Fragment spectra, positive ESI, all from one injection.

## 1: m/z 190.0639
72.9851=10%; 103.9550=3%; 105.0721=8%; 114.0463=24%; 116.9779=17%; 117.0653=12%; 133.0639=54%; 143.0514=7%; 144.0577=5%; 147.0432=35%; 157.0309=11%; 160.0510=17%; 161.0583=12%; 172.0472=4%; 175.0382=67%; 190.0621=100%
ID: Neutral losses: CH2O to 160.0510. Ranked ion formulas (unconfirmed): C7H13NO3P+ (score 0.17, explains 54%); C8H13ClNO2+ (score 0.12, explains 46%). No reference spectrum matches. RT = 5.7 min

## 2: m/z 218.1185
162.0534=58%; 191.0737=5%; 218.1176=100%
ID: Ion C13H16NO2+, likely [M+H]+ of C13H15NO2; structure open. RT = 5.7 min.
Peak assignments: 162.0534: C9H8NO2+ | 218.1176: C13H16NO2+ precursor

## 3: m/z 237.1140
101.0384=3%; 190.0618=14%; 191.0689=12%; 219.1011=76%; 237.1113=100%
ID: Ion C13H17O4+, likely [M+H]+ of C13H16O4; structure open. A better scan would help confirm this. RT = 5.7 min.
Peak assignments: 101.0384: C8H5+ | 190.0618: C11H10O3+• | 191.0689: C11H11O3+ | 219.1011: C13H15O3+ | 237.1113: C13H17O4+ precursor

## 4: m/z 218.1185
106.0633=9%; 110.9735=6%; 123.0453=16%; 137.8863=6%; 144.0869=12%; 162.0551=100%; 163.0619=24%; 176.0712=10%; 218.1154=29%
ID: Tentative composition C13H16NO2+. A better scan would help confirm this. RT = 5.7 min

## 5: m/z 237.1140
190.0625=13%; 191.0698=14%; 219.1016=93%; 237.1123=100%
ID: The ion is C13H17O4+. A better scan would help confirm this. RT = 5.6 min

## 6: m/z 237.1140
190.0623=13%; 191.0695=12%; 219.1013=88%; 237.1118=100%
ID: Ion C13H17O4+, likely [M+H]+ of C13H16O4; structure open. A better scan would help confirm this. RT = 5.7 min.
Peak assignments: 190.0623: C11H10O3+• | 191.0695: C11H11O3+ | 219.1013: C13H15O3+ | 237.1118: C13H17O4+ precursor

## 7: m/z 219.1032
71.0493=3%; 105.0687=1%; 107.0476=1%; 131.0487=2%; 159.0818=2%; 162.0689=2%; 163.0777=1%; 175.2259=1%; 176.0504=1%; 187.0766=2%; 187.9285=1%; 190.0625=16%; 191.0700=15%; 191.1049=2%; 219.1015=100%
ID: The ion is C13H15O3+. This ion alone may not settle the call. RT = 5.7 min.
Peak assignments: 71.0493: C4H7O+ | 105.0687: C8H9+ | 107.0476: C7H7O+ | 131.0487: C9H7O+ | 191.0700: C11H11O3+ | 191.1049: C12H15O2+ | 219.1015: C13H15O3+ precursor

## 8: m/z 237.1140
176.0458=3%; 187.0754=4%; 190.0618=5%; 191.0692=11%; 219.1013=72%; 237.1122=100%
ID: Ion C13H17O4+, likely [M+H]+ of C13H16O4; structure open. A better scan would help confirm this. RT = 5.7 min.
Peak assignments: 191.0692: C11H11O3+ | 219.1013: C13H15O3+ | 237.1122: C13H17O4+ precursor

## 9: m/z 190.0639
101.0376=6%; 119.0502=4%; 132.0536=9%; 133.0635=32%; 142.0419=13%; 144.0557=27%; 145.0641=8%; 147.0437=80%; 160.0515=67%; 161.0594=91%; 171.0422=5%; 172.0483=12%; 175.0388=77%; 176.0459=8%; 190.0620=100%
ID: Reads as calcium adduct ion (CaC5H14N2O3+). RT = 5.7 min

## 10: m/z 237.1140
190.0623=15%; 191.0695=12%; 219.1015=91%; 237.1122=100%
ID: Ion C13H17O4+, likely [M+H]+ of C13H16O4; structure open. A better scan would help confirm this. RT = 5.7 min.
Peak assignments: 190.0623: C11H10O3+• | 191.0695: C11H11O3+ | 219.1015: C13H15O3+ | 237.1122: C13H17O4+ precursor

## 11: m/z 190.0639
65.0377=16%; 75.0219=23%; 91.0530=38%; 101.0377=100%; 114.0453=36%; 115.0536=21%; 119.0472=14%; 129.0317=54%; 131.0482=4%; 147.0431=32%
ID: Small ions: 115.0536 C9H7+, 101.0377 C8H5+, 65.0377 C5H5+. No confident formula. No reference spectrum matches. RT = 5.6 min

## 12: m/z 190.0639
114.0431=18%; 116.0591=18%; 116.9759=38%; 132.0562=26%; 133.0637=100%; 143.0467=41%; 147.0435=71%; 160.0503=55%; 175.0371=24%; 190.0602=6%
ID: Neutral losses: CH2O to 160.0503. Ranked ion formulas (unconfirmed): C7H13NO3P+ (score 0.27, explains 62%); C8H13ClNO2+ (score 0.11, explains 53%). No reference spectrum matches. RT = 5.7 min

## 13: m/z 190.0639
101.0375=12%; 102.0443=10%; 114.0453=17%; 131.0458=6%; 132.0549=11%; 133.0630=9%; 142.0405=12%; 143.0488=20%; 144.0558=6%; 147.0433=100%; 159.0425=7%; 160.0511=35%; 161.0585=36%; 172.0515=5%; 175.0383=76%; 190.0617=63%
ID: Reads as calcium adduct ion (CaC5H14N2O3+). RT = 5.6 min

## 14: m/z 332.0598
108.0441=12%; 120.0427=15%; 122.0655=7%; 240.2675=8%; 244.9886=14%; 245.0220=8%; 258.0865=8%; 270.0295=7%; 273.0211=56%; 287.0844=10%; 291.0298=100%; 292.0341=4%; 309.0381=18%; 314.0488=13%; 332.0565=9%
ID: Small ions: 108.0441 C6H6NO+. Ranked ion formulas (unconfirmed): C15H12FN3O3P+ (score 0.28, explains 76%); C16H14NO5S+ (score 0.28, explains 60%); C16H12ClFN3O2+ (score 0.08, explains 67%). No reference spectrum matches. RT = 5.6 min

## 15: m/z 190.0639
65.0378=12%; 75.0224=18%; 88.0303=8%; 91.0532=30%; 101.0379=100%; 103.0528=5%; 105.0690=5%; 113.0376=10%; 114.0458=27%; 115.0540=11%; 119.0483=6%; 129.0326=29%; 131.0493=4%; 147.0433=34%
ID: Small ions: 115.0540 C9H7+, 101.0379 C8H5+, 65.0378 C5H5+. Ranked ion formulas (unconfirmed): C7H13NO3P+ (score 0.35, explains 98%); C8H13ClNO2+ (score 0.12, explains 78%). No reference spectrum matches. RT = 5.6 min

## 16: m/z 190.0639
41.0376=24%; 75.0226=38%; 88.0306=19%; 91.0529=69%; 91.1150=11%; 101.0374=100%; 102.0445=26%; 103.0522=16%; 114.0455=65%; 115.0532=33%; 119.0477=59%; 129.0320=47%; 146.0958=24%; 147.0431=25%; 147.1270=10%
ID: Small ions: 41.0376 C3H5+. Ranked ion formulas (unconfirmed): C7H13NO3P+ (score 0.36, explains 73%). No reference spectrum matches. RT = 5.7 min

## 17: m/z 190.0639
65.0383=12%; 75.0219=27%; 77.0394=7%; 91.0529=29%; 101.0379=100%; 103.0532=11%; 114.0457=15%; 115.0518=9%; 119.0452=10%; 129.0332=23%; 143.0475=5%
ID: Small ions: 101.0379 C8H5+, 65.0383 C5H5+. Ranked ion formulas (unconfirmed): C7H13NO3P+ (score 0.33, explains 80%); C8H13ClNO2+ (score 0.16, explains 64%). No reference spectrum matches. RT = 5.7 min

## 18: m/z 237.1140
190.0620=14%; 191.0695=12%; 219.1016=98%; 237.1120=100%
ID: Ion C13H17O4+, likely [M+H]+ of C13H16O4; structure open. A better scan would help confirm this. RT = 5.6 min.
Peak assignments: 190.0620: C11H10O3+• | 191.0695: C11H11O3+ | 219.1016: C13H15O3+ | 237.1120: C13H17O4+ precursor

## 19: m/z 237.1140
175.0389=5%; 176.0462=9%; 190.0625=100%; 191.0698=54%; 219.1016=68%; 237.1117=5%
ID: Ion C13H17O4+, likely [M+H]+ of C13H16O4; structure open. RT = 5.6 min.
Peak assignments: 175.0389: C10H7O3+ | 191.0698: C11H11O3+ | 219.1016: C13H15O3+ | 237.1117: C13H17O4+ precursor

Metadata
Organism or sample type: Aspergillus parvulus
MS platform: 6545 Q-TOF LC/MS
Sample: medium: malt extract autolysate agar (Oxoid); setting: agar plate screening; strain: IBT 22039
Dataset: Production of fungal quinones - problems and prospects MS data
